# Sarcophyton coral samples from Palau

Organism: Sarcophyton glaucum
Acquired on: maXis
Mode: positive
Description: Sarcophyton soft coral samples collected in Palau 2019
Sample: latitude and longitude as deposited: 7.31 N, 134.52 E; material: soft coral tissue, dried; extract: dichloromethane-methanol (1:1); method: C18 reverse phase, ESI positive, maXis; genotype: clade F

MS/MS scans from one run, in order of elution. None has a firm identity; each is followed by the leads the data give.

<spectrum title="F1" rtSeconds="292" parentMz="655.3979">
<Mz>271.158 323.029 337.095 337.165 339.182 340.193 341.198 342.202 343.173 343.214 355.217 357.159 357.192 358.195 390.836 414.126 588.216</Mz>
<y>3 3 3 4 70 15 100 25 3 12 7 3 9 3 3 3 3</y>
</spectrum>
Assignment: Tentative composition C40H56NaO6+.

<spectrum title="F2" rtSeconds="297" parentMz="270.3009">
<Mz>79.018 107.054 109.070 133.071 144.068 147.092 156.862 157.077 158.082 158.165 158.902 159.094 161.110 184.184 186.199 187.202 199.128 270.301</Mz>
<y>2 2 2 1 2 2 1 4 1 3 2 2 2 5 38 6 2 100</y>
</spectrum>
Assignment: Unassigned.

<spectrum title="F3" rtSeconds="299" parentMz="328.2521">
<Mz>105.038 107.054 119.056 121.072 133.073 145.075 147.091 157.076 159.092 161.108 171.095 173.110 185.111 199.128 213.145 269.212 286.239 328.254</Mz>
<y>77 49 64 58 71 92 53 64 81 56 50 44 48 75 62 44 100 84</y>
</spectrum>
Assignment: Unknown.

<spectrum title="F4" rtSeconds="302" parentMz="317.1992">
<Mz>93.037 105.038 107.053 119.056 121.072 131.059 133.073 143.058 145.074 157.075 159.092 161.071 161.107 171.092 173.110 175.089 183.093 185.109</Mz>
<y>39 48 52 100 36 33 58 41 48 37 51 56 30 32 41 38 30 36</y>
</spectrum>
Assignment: Low-mass fragments fit 171.092 C11H11N2+, 161.107 C10H13N2+, 159.092 C10H11N2+. Often a marker: 159.092 (tryptophan immonium); isomers are possible.

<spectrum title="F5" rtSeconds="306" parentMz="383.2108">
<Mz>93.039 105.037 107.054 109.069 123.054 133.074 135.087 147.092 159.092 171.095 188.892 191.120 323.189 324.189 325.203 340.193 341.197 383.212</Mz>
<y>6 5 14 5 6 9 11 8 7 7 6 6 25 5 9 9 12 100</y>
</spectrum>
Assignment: Tentative composition C26H27N2O+. May be an in-source fragment.

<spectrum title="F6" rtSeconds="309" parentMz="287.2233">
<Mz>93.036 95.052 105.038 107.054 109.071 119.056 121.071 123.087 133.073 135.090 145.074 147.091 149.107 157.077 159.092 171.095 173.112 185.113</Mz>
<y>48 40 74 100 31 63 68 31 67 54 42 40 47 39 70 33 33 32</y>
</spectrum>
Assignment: Low-mass fragments fit 159.092 C10H11N2+. Often a marker: 159.092 (tryptophan immonium); isomers are possible.

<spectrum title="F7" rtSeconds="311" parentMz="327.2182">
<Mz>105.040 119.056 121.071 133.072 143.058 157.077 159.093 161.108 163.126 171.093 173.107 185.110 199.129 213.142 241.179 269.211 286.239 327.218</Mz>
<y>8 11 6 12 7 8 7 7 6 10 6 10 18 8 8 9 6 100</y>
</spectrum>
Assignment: Unknown.

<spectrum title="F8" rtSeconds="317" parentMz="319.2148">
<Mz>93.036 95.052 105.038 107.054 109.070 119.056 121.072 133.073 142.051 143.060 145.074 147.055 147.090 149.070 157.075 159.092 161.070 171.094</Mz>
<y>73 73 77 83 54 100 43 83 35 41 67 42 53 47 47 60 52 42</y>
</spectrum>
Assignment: Low-mass fragments fit 159.092 C10H11N2+. Often a marker: 159.092 (tryptophan immonium); isomers are possible.

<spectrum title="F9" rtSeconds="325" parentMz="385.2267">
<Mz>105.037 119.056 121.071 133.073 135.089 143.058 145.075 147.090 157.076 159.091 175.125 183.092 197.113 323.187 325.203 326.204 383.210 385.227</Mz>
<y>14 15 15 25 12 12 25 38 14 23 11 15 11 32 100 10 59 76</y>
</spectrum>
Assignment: Low-mass fragments fit 157.076 C10H9N2+.

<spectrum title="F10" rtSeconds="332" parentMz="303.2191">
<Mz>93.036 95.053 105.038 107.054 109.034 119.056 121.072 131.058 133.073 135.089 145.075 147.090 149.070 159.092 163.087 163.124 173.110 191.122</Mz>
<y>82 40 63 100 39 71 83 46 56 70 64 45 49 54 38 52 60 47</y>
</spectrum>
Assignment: Low-mass fragments fit 159.092 C10H11N2+. Often a marker: 159.092 (tryptophan immonium); isomers are possible.

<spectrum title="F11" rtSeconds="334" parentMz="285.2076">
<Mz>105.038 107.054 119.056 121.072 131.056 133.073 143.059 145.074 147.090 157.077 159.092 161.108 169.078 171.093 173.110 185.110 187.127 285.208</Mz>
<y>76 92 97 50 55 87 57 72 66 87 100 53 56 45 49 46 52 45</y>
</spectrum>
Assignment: Low-mass fragments fit 161.108 C10H13N2+, 159.092 C10H11N2+. Often a marker: 159.092 (tryptophan immonium); isomers are possible.

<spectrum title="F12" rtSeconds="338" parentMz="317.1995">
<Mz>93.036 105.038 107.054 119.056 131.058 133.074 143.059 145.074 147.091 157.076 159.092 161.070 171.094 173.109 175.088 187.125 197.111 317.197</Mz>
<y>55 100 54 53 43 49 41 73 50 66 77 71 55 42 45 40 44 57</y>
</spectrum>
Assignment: Low-mass fragments fit 157.076 C10H9N2+, 147.091 C9H11N2+.

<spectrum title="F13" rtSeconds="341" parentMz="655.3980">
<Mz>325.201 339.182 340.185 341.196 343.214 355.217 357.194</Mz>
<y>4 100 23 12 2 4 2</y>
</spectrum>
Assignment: Composition C40H56NaO6+; not identified further.

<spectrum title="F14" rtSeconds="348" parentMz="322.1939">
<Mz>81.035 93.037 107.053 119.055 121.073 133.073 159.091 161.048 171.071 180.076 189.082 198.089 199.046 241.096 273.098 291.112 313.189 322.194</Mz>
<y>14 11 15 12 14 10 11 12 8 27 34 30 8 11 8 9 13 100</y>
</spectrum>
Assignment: Low-mass fragments fit 159.091 C10H11N2+. Often a marker: 159.091 (tryptophan immonium); isomers are possible.

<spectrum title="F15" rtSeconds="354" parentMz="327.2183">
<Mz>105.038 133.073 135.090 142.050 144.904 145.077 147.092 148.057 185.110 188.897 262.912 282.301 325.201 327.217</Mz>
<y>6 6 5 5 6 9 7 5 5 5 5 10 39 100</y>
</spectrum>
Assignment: Low-mass fragments fit 147.092 C9H11N2+, 145.077 C9H9N2+.

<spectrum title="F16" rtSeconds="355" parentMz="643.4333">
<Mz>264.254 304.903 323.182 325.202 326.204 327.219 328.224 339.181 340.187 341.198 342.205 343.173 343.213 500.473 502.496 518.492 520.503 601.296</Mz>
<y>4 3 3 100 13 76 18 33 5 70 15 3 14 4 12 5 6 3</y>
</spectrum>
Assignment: Formula candidates: C37H59N2O7+ (score 0.29, explains 73%).

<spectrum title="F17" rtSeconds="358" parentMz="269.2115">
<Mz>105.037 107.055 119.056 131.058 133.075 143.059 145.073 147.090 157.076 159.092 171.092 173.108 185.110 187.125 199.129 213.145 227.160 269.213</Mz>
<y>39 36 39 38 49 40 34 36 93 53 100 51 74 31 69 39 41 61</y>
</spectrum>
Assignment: Not annotated.

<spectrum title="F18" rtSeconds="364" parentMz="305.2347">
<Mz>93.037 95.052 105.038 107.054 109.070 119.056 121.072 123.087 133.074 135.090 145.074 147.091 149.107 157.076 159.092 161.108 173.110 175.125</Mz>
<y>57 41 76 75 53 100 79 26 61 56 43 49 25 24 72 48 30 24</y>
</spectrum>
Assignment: Low-mass fragments fit 159.092 C10H11N2+, 149.107 C9H13N2+. Often a marker: 159.092 (tryptophan immonium); isomers are possible.

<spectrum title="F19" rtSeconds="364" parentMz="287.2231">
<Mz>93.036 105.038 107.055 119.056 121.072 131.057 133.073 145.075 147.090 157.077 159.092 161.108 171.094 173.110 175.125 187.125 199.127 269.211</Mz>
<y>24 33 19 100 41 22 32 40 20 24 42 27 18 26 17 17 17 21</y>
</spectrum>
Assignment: Precursor loses H2O to 269.211. Low-mass fragments fit 159.092 C10H11N2+, 157.077 C10H9N2+. Often a marker: 159.092 (tryptophan immonium); isomers are possible.

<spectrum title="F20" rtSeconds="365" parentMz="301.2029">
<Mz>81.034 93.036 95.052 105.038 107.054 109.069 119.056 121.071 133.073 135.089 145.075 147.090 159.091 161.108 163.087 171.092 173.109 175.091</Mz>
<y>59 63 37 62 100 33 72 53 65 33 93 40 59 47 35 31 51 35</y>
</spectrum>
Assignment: Low-mass fragments fit 159.091 C10H11N2+, 81.034 C5H5O+. Often a marker: 159.091 (tryptophan immonium); isomers are possible.

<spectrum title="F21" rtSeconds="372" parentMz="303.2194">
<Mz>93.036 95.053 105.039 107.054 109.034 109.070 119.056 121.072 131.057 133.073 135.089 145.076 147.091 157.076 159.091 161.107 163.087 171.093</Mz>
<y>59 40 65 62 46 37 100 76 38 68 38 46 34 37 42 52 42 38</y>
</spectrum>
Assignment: Low-mass fragments fit 161.107 C10H13N2+, 159.091 C10H11N2+, 157.076 C10H9N2+, 145.076 C9H9N2+. Often a marker: 159.091 (tryptophan immonium); isomers are possible.

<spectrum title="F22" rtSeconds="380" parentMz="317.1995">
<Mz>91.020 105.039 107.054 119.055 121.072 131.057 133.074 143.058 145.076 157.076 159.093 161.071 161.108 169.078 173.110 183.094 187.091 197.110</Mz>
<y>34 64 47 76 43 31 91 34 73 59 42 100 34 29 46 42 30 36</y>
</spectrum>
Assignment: Low-mass fragments fit 157.076 C10H9N2+, 145.076 C9H9N2+.

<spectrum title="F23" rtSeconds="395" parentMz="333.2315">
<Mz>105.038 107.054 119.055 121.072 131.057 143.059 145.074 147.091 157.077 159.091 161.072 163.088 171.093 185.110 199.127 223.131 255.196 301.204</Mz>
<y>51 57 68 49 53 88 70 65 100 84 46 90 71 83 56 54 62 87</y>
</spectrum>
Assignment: Precursor loses CH4O to 301.204. Low-mass fragments fit 147.091 C9H11N2+.

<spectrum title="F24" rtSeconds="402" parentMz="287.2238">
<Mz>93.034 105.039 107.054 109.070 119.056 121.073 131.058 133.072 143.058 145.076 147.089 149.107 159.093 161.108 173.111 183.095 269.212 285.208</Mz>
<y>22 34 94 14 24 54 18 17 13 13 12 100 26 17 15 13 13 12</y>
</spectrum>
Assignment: Precursor loses H2O to 269.212. Low-mass fragments fit 149.107 C9H13N2+, 145.076 C9H9N2+.

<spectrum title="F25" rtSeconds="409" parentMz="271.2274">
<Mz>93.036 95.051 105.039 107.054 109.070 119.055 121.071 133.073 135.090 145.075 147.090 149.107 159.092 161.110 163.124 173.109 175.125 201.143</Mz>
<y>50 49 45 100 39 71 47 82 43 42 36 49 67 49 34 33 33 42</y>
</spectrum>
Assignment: Unknown.
